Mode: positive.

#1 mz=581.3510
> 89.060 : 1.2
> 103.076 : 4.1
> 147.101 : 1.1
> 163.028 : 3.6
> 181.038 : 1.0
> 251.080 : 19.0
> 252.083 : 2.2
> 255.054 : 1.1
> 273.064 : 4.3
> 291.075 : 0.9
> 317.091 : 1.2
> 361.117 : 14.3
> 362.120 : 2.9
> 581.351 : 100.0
The ion is C26H54NaO12+. This ion alone may not settle the call. Retention 225 s.

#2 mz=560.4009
> 87.045 : 6.6 C4H7O2+
> 87.081 : 14.2 C5H11O+
> 89.060 : 48.0 C4H9O2+
> 103.076 : 77.4 C5H11O2+
> 117.091 : 7.9 C6H13O2+
> 123.092 : 8.0
> 131.107 : 30.9 C7H15O2+
> 133.086 : 19.8 C6H13O3+
> 147.102 : 33.4 C7H15O3+
> 167.118 : 8.8
> 175.133 : 13.3 C9H19O3+
> 177.112 : 6.8 C8H17O4+
> 219.076 : 16.1
> 560.400 : 100.0 C26H58NO11+ precursor
Best ion formula, uncertain: C26H58NO11+. Estimated probability 0.54. Retention 220 s.

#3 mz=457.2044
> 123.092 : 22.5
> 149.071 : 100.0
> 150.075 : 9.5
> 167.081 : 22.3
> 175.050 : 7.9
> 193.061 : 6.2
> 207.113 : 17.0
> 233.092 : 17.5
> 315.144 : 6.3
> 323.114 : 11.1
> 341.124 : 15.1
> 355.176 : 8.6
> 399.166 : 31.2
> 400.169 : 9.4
The ion is C20H34NaO10+. This ion alone may not settle the call. Much of the strong signal is not assigned to this ion. Retention 229 s.

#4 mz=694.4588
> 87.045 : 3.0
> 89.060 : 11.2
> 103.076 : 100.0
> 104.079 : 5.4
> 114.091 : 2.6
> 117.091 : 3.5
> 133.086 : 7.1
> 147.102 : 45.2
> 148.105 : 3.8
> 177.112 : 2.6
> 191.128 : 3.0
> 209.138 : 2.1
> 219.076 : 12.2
By mass alone: 89.060 C4H9O2+. Ranked ion formulas (unconfirmed): C38H64NO10+, score 0.11. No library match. Retention 226 s.

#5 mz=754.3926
> 83.050 : 6.1 C5H7O+
> 89.060 : 5.9 C4H9O2+
> 111.044 : 14.5 C6H7O2+
> 129.055 : 5.0 C6H9O3+
> 155.070 : 100.0
> 156.074 : 8.3
> 173.081 : 31.9
> 217.107 : 30.5 C10H17O5+
> 261.133 : 6.3 C12H21O6+
> 389.180 : 5.2
> 433.206 : 8.7 C20H33O10+
> 605.280 : 4.1 C28H45O14+
> 737.358 : 17.8 C34H57O17+ (loss of NH3)
> 738.362 : 8.5
C34H60NO17+; most likely C34H56O17 as [M+NH4]+. No structure assigned. Estimated probability 0.85. Retention 299 s.

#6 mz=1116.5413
> 83.050 : 6.8 C5H7O+
> 111.044 : 17.5 C6H7O2+
> 114.092 : 8.3
> 129.055 : 5.7 C6H9O3+
> 155.070 : 100.0
> 156.074 : 7.3
> 158.117 : 15.3 C8H16NO2+
> 173.081 : 33.0
> 217.107 : 32.3 C10H17O5+
> 261.133 : 6.0 C12H21O6+
> 389.180 : 9.4
> 433.206 : 18.9
> 434.210 : 4.1
> 649.306 : 8.7 C30H49O15+
Best ion formula, uncertain: C50H86NO26+. Estimated probability 0.67. Retention 314 s.

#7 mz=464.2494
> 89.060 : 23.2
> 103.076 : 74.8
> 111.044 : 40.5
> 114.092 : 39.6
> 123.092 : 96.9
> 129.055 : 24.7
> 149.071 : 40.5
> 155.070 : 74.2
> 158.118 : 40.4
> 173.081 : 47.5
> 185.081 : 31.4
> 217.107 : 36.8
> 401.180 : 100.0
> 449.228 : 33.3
By mass alone: 89.060 C4H9O2+. Possible markers: 89.060 (polyethylene glycol unit). Formula: undetermined. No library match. Retention 210 s.

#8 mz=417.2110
> 83.050 : 13.7 C5H7O+
> 101.060 : 15.3 C5H9O2+
> 111.044 : 38.7 C6H7O2+
> 129.055 : 23.9 C6H9O3+
> 147.065 : 7.4 C6H11O4+
> 155.070 : 100.0
> 156.074 : 9.7
> 173.081 : 77.0
> 174.084 : 8.4
> 217.107 : 48.3 C10H17O5+
> 251.080 : 8.5 C9H15O8+
> 273.065 : 8.5 C11H13O8+
> 345.154 : 17.5 C16H25O8+ (loss of C4H8O)
> 417.211 : 29.3 C20H33O9+ precursor
C20H33O9+; most likely C20H32O9 as [M+H]+. No structure assigned. Estimated probability 0.72. Retention 284 s.
Structure candidates for C20H32O9 [M+H]+, most likely first: O=C1CCCCC(=O)OCCOCCOC(=O)CCCCC(=O)OCCCCO1 (in silico), p=12%; CC1CCOC(=O)CCCCC(=O)OCCOCCOC(=O)CCCCC(=O)O1 (in silico), p=3%; other, p=85%

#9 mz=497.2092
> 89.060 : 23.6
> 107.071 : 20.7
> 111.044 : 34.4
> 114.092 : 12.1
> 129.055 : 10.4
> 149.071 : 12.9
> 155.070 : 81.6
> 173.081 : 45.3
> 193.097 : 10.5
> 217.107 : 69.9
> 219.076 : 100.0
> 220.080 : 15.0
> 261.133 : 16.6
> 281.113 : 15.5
Probably not a sample metabolite as such: magnesium adduct ion, MgC17H37N4O9S+. Estimated probability 0.82. Retention 264 s.

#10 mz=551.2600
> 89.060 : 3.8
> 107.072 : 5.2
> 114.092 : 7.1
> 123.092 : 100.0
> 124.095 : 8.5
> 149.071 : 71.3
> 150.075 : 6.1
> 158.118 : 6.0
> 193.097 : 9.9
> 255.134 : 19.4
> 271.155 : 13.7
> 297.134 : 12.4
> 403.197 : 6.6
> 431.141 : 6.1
Ranked ion formulas (unconfirmed): C27H39N2O10+, score 0.09. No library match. Retention 208 s.

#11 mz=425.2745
> 85.065 : 17.2 C5H9O+
> 87.045 : 48.2 C4H7O2+
> 88.076 : 17.3
> 89.060 : 29.3 C4H9O2+
> 103.076 : 100.0 C5H11O2+
> 104.079 : 7.5
> 114.093 : 14.0
> 129.091 : 19.1 C7H13O2+
> 133.088 : 11.5 C6H13O3+
> 147.101 : 19.5 C7H15O3+
> 158.118 : 21.2
> 266.150 : 11.2
> 280.129 : 13.0
> 395.211 : 7.2
C20H41O9+; most likely C20H40O9 as [M+H]+. No structure assigned. Estimated probability 0.89. Retention 206 s.

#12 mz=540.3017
> 111.045 : 15.0 C6H7O2+
> 114.092 : 29.8
> 149.071 : 14.2
> 155.070 : 100.0
> 158.120 : 39.8 C8H16NO2+
> 173.081 : 54.4
> 217.107 : 73.4 C10H17O5+
> 261.133 : 69.9 C12H21O6+
> 389.181 : 52.7
> 390.184 : 12.9
> 433.206 : 49.9
> 467.180 : 36.3
> 477.233 : 42.5 C22H37O11+ (loss of C2H9NO)
> 540.297 : 21.8 C24H46NO12+ precursor
Best ion formula, uncertain: C24H46NO12+. Estimated probability 0.76. Retention 204 s.

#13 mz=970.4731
> 83.050 : 5.8 C5H7O+
> 111.044 : 15.3 C6H7O2+
> 127.076 : 3.8
> 129.055 : 5.4 C6H9O3+
> 155.070 : 100.0
> 156.074 : 7.5
> 173.081 : 27.7
> 217.107 : 28.9 C10H17O5+
> 261.133 : 6.8 C12H21O6+
> 389.180 : 5.9
> 433.206 : 13.1
> 649.306 : 5.4 C30H49O15+
> 953.458 : 6.2 C44H73O22+ (loss of NH3)
> 954.465 : 3.8
Best ion formula, uncertain: C44H76NO22+. Estimated probability 0.70. Retention 331 s.

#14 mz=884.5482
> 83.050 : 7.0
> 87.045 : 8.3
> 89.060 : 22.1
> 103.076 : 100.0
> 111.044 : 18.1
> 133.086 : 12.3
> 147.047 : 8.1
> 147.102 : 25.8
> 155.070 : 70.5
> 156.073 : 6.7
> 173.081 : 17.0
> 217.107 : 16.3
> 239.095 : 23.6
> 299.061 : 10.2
By mass alone: 89.060 C4H9O2+, 87.045 C4H7O2+. Possible markers: 89.060 (polyethylene glycol unit). Formula: undetermined. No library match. Retention 446 s.

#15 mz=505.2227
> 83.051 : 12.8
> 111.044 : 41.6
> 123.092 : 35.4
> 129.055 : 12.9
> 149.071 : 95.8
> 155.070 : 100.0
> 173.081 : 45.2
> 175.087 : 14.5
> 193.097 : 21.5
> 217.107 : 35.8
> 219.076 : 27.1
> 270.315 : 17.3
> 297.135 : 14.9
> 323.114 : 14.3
Ranked ion formulas (unconfirmed): C22H37N2O9S+, score 0.08. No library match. Retention 330 s.

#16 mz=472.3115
> 87.045 : 27.1 C4H7O2+
> 89.060 : 100.0 C4H9O2+
> 90.064 : 4.9
> 103.076 : 7.8 C5H11O2+
> 114.092 : 10.1
> 123.092 : 5.2
> 131.070 : 8.0 C6H11O3+
> 133.086 : 66.5 C6H13O3+
> 134.090 : 5.1
> 149.071 : 10.9
> 158.117 : 6.7 C8H16NO2+
> 175.097 : 5.3 C8H15O4+
> 177.112 : 20.5 C8H17O4+
> 193.097 : 5.4
C21H46NO10+; most likely C21H42O10 as [M+NH4]+. No structure assigned. Likely class: Organooxygen compounds. Estimated probability 0.90. Retention 197 s.
Structure candidates for C21H42O10 [M+NH4]+, most likely first: C=C(C)OCCOCCOCCOCCOCCOCCOCCOCCOCCO (in silico), p=8%; CC1(C)OCCOCCOCCOCCOCCOCCOCCOCCOCCO1 (in silico), p=4%; other, p=88%

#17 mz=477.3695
> 83.086 : 26.4 C6H11+
> 85.102 : 4.6 C6H13+
> 89.060 : 8.1
> 103.076 : 5.5 C5H11O2+
> 121.065 : 6.6 C8H9O+
> 149.071 : 37.1 C8H9N2O+
> 155.070 : 6.7
> 167.081 : 8.2 C8H11N2O2+
> 193.097 : 8.1 C10H13N2O2+
> 237.087 : 6.5 C11H13N2O4+
> 359.269 : 66.7 C22H35N2O2+
> 360.272 : 19.0
> 377.280 : 100.0 C22H37N2O3+
> 378.283 : 29.0
Best ion formula, uncertain: C28H49N2O4+. Estimated probability 0.75. Retention 449 s.

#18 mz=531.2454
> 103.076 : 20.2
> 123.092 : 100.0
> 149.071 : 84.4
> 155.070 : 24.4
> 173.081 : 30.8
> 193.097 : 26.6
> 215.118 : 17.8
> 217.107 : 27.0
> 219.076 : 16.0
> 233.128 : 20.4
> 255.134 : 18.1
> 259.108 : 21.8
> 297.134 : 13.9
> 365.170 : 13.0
Ranked ion formulas (unconfirmed): C26H35N4O8+, score 0.16. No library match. Retention 206 s.

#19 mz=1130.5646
> 83.050 : 8.0 C5H7O+
> 111.044 : 20.2 C6H7O2+
> 115.076 : 6.2 C6H11O2+
> 129.055 : 10.0 C6H9O3+
> 155.070 : 100.0
> 156.074 : 7.9
> 161.081 : 8.8 C7H13O4+
> 173.081 : 19.8
> 187.096 : 29.2 C9H15O4+
> 217.107 : 27.1 C10H17O5+
> 261.133 : 7.0 C12H21O6+
> 403.196 : 9.1
> 433.207 : 20.0
> 649.306 : 11.7 C30H49O15+
Best ion formula, uncertain: C51H88NO26+. Estimated probability 0.51. Retention 340 s.

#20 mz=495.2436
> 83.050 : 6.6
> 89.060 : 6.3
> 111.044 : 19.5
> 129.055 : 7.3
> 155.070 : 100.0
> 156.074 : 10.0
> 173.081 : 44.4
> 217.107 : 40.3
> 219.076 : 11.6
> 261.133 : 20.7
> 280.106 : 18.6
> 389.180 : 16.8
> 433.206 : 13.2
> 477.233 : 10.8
Losses from the precursor: H2O to 477.233. By mass alone: 89.060 C4H9O2+. Formula: undetermined. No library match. Retention 274 s.

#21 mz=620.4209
> 87.081 : 25.6 C5H11O+
> 89.060 : 74.8 C4H9O2+
> 103.076 : 100.0 C5H11O2+
> 104.079 : 5.7
> 114.092 : 20.2
> 117.091 : 13.6 C6H13O2+
> 131.107 : 34.8 C7H15O2+
> 133.086 : 14.5 C6H13O3+
> 147.102 : 32.9 C7H15O3+
> 155.070 : 7.3
> 158.118 : 26.4 C8H16NO2+
> 175.133 : 14.5 C9H19O3+
> 177.112 : 6.7 C8H17O4+
> 620.420 : 17.5 C28H62NO13+ precursor
Best ion formula, uncertain: C28H62NO13+. Estimated probability 0.58. Retention 231 s.

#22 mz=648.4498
> 87.081 : 22.7 C5H11O+
> 89.060 : 79.1 C4H9O2+
> 103.076 : 100.0 C5H11O2+
> 104.080 : 10.1
> 117.091 : 14.8 C6H13O2+
> 131.107 : 30.1 C7H15O2+
> 133.086 : 21.0 C6H13O3+
> 147.101 : 33.0 C7H15O3+
> 149.071 : 8.7
> 155.070 : 16.0
> 158.117 : 9.2 C8H16NO2+
> 217.107 : 9.3 C10H17O5+
> 219.076 : 9.6
> 648.452 : 40.3 C30H66NO13+ precursor
C30H66NO13+; most likely C30H62O13 as [M+NH4]+. No structure assigned. Estimated probability 0.72. Retention 230 s.
Structure candidates for C30H62O13 [M+NH4]+, most likely first: CC(C)OCCOCCOCCOCCOCCOCCOCCOCCOCCOCCOCCOCCOC(C)C, p=10%; other, p=90%

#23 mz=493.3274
> 111.044 : 22.7 C6H7O2+
> 114.092 : 88.7 C6H12NO+
> 123.092 : 15.0 C7H11N2+
> 149.071 : 13.0 C8H9N2O+
> 155.070 : 100.0
> 173.081 : 32.3
> 215.118 : 8.4 C13H15N2O+
> 217.107 : 29.0 C10H17O5+
> 219.174 : 14.6 C15H23O+
> 229.154 : 9.7 C11H21N2O3+
> 389.180 : 12.5
> 433.207 : 41.0
> 477.233 : 15.3
> 493.327 : 80.9 C27H45N2O6+ precursor
C27H45N2O6+; most likely C27H44N2O6 as [M+H]+. No structure assigned. Estimated probability 0.80. Retention 267 s.

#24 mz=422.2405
> 89.060 : 39.9 C4H9O2+
> 99.045 : 35.3 C5H7O2+
> 103.076 : 100.0 C5H11O2+
> 114.092 : 30.5
> 133.086 : 27.0 C6H13O3+
> 147.102 : 19.7 C7H15O3+
> 155.070 : 27.6
> 158.117 : 18.0 C8H16NO2+
> 173.081 : 27.5
> 217.107 : 36.1 C10H17O5+
> 277.116 : 60.4
> 278.119 : 32.5
> 321.106 : 81.9
> 322.108 : 34.4
Best ion formula, uncertain: C19H36NO9+. Estimated probability 0.75. Retention 208 s.

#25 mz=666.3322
> 83.050 : 8.1 C5H7O+
> 103.076 : 16.7 C5H11O2+
> 111.044 : 21.5 C6H7O2+
> 127.075 : 4.5 C7H11O2+
> 129.055 : 8.7 C6H9O3+
> 155.070 : 100.0
> 156.074 : 10.7
> 173.081 : 26.3
> 187.096 : 10.1 C9H15O4+
> 217.107 : 31.3 C10H17O5+
> 261.133 : 4.7 C12H21O6+
> 433.206 : 6.7 C20H33O10+
> 649.306 : 20.0 C30H49O15+ (loss of NH3)
> 650.310 : 8.7
C30H52NO15+; most likely C30H48O15 as [M+NH4]+. No structure assigned. Likely class: Carboxylic acids and derivatives. A better scan would help confirm this. Estimated probability 0.84. Retention 356 s.
Structure candidates for C30H48O15 [M+NH4]+, most likely first: O=C1CCCCC(=O)OCCOCCOC(=O)CCCCC(=O)OCCOCCOC(=O)CCCCC(=O)OCCOCCO1 (in silico), p=17%; other, p=83%

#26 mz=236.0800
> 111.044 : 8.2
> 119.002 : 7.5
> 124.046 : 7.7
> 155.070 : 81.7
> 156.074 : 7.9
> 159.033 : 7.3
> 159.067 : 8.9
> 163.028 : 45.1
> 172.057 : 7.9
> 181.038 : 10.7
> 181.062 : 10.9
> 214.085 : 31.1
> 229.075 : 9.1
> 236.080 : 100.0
Best ion formula, uncertain: C8H14NO7+. Possibly formed in the source. Retention 243 s.

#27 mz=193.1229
> 95.086 : 2.8 C7H11+ (loss of C5H6O2)
> 107.086 : 1.1 C8H11+ (loss of C4H6O2)
> 109.065 : 6.7 C7H9O+ (loss of C5H8O)
> 109.101 : 7.4 C8H13+ (loss of C4H4O2)
> 111.081 : 2.9 C7H11O+ (loss of C5H6O)
> 125.096 : 2.3 C8H13O+ (loss of C4H4O)
> 135.044 : 1.1 C8H7O2+ (loss of C4H10)
> 137.060 : 25.6 C8H9O2+ (loss of C4H8)
> 138.063 : 2.8
> 139.075 : 2.2 C8H11O2+ (loss of C4H6)
> 149.132 : 4.4 C11H17+ (loss of CO2)
> 151.148 : 1.3
> 167.143 : 3.4
> 193.122 : 100.0 C12H17O2+ precursor
C12H17O2+; most likely C12H16O2 as [M+H]+. No structure assigned. Estimated probability 0.75. Retention 298 s.

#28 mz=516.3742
> 89.060 : 45.3 C4H9O2+
> 100.076 : 36.2
> 103.076 : 95.7 C5H11O2+
> 123.092 : 100.0
> 131.107 : 27.2 C7H15O2+
> 133.086 : 18.0 C6H13O3+
> 147.102 : 36.5 C7H15O3+
> 149.071 : 31.8
> 248.139 : 12.4
> 297.134 : 33.8
> 370.223 : 23.8
> 396.203 : 28.3
> 445.198 : 25.2
> 516.374 : 99.1 C24H54NO10+ precursor
The ion is C24H54NO10+. Likely class: Organooxygen compounds. Estimated probability 0.91. Retention 217 s.

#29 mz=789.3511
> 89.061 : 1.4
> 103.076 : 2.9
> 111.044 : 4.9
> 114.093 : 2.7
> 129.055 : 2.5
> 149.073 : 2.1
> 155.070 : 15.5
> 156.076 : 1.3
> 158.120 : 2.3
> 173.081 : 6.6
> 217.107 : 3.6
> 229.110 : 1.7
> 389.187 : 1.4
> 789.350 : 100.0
By mass alone: 158.120 C8H16NO2+, 89.061 C4H9O2+. Formula: undetermined. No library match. Retention 304 s.

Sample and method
Organism: Homo sapiens
MS platform: Q Exactive
Preparation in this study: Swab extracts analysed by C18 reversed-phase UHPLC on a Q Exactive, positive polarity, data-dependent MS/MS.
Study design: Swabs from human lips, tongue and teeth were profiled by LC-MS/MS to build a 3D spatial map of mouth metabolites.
Method: C18 RP-UHPLC, Q Exactive, positive mode
Material: mouth swab
Dataset: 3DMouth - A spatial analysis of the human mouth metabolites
Keywords: Human, Swab, Mouth, Teeth
